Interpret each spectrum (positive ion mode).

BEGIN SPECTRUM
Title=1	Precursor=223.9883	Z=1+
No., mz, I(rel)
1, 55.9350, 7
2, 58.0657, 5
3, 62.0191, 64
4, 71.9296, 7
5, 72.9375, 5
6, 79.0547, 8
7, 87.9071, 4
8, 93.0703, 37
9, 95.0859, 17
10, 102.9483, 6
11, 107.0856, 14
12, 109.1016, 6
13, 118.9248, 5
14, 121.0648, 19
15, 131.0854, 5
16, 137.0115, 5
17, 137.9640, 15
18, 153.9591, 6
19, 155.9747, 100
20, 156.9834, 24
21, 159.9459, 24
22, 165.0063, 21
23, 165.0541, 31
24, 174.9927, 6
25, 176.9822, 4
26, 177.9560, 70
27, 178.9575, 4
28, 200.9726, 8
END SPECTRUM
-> Likely inorganic or metal-containing ion. tR 4.8 min.

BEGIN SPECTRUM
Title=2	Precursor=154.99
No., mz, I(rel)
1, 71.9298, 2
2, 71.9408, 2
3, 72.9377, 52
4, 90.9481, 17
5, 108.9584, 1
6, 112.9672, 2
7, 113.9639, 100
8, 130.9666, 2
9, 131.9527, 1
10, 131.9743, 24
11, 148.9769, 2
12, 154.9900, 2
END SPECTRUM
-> Likely inorganic or metal-containing ion. tR 4.8 min.

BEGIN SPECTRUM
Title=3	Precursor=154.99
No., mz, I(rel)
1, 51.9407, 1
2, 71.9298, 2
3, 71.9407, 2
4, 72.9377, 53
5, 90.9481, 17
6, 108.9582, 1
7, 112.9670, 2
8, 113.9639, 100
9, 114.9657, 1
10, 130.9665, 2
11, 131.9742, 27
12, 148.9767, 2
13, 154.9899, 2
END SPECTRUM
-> Likely inorganic or metal-containing ion. tR 4.8 min.

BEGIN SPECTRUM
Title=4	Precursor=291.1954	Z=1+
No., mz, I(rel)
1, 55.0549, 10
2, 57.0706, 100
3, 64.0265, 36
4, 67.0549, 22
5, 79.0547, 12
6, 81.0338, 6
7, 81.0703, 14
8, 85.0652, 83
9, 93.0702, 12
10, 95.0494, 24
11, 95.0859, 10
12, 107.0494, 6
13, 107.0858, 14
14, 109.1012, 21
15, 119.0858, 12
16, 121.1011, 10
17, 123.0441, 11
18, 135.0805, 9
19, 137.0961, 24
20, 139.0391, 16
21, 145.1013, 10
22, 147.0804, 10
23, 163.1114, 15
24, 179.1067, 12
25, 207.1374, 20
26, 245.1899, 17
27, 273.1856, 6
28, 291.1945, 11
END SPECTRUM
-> Low-mass fragments fit 145.1013 C11H13+, 139.0391 C7H7O3+, 137.0961 C9H13O+, 135.0805 C9H11O+, 123.0441 C7H7O2+, 121.1011 C9H13+, 119.0858 C9H11+, 109.1012 C8H13+, 107.0858 C8H11+, 107.0494 C7H7O+, 95.0859 C7H11+, 95.0494 C6H7O+, 93.0702 C7H9+, 85.0652 C5H9O+, 81.0703 C6H9+, 81.0338 C5H5O+, 79.0547 C6H7+. Formula: undetermined. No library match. tR 4.8 min.

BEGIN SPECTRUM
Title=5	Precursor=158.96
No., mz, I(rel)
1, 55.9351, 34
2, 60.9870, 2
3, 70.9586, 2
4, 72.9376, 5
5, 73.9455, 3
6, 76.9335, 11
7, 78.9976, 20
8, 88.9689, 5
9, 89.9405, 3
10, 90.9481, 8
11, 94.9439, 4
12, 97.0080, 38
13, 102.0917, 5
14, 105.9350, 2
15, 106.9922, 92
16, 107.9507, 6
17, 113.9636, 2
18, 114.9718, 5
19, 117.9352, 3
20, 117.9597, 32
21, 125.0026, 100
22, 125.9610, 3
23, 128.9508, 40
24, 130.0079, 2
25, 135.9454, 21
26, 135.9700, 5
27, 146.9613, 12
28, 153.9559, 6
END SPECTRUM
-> Likely calcium adduct ion: CaC4H2NO2Na+. tR 4.7 min.

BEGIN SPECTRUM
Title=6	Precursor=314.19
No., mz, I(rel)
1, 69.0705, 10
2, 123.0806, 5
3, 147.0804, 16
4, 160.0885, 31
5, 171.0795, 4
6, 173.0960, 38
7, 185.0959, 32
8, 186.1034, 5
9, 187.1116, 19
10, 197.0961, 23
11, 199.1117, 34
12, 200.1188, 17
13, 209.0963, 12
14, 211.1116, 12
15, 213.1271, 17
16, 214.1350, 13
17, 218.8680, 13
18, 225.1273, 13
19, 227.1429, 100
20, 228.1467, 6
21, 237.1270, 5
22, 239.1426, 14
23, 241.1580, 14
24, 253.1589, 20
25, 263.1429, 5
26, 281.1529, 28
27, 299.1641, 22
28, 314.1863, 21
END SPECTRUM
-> Likely calcium adduct ion: CaC17H31ONa+. tR 4.9 min.

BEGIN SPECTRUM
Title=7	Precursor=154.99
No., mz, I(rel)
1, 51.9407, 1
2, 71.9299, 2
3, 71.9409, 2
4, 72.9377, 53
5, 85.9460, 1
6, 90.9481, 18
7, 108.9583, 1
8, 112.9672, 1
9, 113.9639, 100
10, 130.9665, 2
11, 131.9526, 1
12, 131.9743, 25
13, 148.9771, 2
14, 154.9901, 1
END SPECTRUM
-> Likely inorganic or metal-containing ion. tR 4.7 min.

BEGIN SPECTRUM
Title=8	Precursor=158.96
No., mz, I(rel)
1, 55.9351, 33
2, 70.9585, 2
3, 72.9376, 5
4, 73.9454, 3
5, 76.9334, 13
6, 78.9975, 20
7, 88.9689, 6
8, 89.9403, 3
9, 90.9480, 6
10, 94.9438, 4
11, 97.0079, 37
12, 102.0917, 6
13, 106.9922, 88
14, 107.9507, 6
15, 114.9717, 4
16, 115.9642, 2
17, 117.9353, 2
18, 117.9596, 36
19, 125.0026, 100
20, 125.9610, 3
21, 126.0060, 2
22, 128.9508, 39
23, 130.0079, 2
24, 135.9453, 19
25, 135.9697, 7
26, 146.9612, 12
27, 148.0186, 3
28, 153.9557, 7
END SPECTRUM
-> Likely calcium adduct ion: CaC4H2NO2Na+. tR 4.8 min.

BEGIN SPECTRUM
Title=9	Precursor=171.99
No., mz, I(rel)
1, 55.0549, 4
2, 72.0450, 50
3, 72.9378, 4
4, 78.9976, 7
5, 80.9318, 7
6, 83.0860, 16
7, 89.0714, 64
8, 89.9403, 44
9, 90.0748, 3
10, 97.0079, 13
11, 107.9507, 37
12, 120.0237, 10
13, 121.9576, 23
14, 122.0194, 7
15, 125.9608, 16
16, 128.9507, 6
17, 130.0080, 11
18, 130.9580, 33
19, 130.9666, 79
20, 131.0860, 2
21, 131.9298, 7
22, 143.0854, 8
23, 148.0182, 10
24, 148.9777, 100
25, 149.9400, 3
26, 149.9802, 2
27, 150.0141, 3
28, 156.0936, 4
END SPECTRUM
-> Likely inorganic or metal-containing ion. tR 4.8 min.

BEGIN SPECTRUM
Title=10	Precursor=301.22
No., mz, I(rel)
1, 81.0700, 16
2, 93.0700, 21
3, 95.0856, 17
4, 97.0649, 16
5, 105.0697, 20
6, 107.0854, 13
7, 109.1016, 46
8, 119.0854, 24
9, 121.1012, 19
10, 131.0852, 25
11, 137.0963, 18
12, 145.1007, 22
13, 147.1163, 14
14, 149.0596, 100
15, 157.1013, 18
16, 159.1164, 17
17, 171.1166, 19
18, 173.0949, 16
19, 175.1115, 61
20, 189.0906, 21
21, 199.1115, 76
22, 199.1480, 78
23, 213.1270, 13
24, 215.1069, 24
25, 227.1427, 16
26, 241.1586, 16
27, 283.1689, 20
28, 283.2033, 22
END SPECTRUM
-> Low-mass fragments fit 109.1016 C8H13+, 97.0649 C6H9O+, 95.0856 C7H11+, 93.0700 C7H9+, 81.0700 C6H9+. Formula: undetermined. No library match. tR 4.8 min.

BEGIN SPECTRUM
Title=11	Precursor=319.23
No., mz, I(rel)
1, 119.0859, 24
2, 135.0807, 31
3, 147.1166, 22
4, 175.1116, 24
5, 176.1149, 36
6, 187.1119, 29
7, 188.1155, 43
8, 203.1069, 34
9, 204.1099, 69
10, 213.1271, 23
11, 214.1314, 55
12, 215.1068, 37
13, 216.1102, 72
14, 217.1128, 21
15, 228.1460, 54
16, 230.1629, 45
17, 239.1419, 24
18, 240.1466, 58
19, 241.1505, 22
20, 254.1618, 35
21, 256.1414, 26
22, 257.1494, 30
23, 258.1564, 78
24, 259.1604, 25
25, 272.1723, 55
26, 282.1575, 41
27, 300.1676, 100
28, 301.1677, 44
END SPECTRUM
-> Low-mass fragments fit 119.0859 C9H11+. Formula: undetermined. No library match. tR 4.8 min.

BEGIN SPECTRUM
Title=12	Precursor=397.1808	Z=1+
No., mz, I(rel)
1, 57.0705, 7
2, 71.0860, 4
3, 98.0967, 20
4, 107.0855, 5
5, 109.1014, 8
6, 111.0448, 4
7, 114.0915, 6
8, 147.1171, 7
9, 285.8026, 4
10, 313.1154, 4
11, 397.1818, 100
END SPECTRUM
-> Low-mass fragments fit 147.1171 C11H15+, 114.0915 C6H12NO+, 109.1014 C8H13+, 107.0855 C8H11+, 98.0967 C6H12N+, 71.0860 C5H11+. Formula: undetermined. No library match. tR 4.8 min.

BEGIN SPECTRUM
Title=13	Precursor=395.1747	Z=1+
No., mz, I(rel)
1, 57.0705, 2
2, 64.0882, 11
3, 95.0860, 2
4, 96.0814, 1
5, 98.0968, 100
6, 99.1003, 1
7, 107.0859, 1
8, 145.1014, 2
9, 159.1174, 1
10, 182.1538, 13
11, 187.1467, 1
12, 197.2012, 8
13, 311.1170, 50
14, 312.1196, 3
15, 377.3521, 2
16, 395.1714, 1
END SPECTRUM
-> Low-mass fragments fit 98.0968 C6H12N+. Formula: undetermined. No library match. tR 4.8 min.

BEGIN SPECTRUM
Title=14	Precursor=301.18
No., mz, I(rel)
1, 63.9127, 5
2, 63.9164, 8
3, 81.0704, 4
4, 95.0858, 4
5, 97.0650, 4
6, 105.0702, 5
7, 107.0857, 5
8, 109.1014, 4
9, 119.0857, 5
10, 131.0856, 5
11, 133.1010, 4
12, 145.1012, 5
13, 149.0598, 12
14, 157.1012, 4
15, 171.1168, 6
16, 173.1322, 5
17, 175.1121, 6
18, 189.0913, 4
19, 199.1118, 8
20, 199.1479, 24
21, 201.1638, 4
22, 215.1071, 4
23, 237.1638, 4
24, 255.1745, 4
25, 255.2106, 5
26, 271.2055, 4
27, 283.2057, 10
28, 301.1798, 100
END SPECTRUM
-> Low-mass fragments fit 173.1322 C13H17+, 171.1168 C13H15+, 157.1012 C12H13+, 145.1012 C11H13+, 133.1010 C10H13+, 131.0856 C10H11+, 119.0857 C9H11+, 109.1014 C8H13+, 107.0857 C8H11+, 105.0702 C8H9+, 97.0650 C6H9O+, 95.0858 C7H11+, 81.0704 C6H9+. Formula: undetermined. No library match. tR 4.8 min.

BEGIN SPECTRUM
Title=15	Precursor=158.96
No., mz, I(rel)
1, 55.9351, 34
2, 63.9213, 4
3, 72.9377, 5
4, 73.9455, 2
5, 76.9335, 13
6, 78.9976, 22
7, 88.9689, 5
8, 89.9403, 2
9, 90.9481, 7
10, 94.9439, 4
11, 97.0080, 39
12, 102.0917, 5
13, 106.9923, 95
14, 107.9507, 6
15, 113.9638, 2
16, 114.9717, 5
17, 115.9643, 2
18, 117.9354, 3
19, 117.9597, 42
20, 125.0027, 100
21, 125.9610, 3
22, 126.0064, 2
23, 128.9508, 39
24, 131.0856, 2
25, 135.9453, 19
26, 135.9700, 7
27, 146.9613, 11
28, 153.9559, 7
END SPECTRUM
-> Likely calcium adduct ion: CaC4H2NO2Na+. tR 4.9 min.

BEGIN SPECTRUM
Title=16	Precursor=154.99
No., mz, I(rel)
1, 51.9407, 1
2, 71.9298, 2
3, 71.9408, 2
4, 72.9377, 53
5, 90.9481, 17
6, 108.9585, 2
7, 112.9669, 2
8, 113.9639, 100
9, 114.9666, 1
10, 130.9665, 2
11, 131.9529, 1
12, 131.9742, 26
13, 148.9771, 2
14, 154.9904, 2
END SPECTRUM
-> Likely inorganic or metal-containing ion. tR 4.9 min.

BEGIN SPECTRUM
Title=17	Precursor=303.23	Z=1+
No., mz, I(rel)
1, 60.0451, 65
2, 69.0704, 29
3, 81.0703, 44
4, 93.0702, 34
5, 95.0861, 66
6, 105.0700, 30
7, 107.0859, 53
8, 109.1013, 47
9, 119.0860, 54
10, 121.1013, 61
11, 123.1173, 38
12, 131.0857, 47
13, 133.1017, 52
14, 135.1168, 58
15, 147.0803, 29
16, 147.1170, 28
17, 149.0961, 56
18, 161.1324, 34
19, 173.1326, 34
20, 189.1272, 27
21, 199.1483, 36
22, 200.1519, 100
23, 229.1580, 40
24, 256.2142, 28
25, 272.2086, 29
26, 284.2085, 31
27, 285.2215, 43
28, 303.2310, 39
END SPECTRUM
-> Low-mass fragments fit 173.1326 C13H17+, 161.1324 C12H17+, 149.0961 C10H13O+, 147.0803 C10H11O+, 135.1168 C10H15+, 123.1173 C9H15+, 121.1013 C9H13+, 109.1013 C8H13+, 107.0859 C8H11+, 105.0700 C8H9+, 95.0861 C7H11+, 93.0702 C7H9+, 81.0703 C6H9+, 69.0704 C5H9+. Formula: undetermined. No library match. tR 4.8 min.

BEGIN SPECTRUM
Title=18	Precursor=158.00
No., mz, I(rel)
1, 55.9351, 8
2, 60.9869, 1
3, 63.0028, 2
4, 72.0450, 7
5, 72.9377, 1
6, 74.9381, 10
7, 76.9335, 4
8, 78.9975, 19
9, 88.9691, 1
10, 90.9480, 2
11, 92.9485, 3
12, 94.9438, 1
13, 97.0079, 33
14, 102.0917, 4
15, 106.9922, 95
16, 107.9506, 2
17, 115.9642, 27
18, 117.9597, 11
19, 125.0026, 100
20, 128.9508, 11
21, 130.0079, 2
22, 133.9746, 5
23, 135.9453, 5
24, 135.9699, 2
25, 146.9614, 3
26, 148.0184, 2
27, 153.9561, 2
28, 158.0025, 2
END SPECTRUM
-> Likely inorganic or metal-containing ion. This scan alone may not settle the call. tR 4.9 min.

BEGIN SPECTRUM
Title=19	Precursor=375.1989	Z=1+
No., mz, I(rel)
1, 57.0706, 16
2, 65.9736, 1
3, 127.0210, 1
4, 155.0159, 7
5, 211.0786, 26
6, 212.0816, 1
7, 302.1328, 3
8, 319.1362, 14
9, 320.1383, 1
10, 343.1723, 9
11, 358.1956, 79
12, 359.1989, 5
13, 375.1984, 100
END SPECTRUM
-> Formula: undetermined. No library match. tR 4.8 min.

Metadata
Source: Euphorbiaceae
Acquired on: Q-Exactive Plus
Preparation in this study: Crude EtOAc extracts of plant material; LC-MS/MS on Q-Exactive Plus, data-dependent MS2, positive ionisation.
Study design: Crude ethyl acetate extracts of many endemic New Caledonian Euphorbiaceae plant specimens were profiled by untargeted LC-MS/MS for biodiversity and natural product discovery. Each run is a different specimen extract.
Method: Q-Exactive Plus, ddMS2, positive mode
Setting: New Caledonia
Material: plant crude extract
Extract: ethyl acetate
Project: New Caledonian Euphorbiaceae part2
